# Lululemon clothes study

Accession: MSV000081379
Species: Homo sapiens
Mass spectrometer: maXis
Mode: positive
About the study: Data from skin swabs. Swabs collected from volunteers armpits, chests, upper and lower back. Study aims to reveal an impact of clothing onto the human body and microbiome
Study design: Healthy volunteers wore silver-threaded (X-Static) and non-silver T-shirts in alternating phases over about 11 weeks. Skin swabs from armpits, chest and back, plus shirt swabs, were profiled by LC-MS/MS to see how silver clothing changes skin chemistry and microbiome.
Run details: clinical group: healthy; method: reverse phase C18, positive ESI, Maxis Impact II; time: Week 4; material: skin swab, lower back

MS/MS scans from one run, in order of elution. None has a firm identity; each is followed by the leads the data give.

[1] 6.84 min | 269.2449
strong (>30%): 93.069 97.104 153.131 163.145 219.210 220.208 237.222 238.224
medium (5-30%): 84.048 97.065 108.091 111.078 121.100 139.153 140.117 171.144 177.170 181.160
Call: Tentative composition C17H33O2+. Some main peaks are unassigned, so the spectrum may be mixed.

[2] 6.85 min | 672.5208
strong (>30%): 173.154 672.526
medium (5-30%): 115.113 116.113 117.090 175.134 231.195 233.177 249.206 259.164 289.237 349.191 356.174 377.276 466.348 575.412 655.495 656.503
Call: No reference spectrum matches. Formula candidates: C41H70NO6+ 0.46. Precursor loses NH3 to 655.495. Low-mass fragments fit 115.113 C7H15O+.

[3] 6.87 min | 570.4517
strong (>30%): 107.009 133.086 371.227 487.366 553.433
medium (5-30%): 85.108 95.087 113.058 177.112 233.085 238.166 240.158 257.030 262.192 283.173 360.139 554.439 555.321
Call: Tentative composition C29H64NO9+. This scan alone may not settle the call. (p = 0.68)
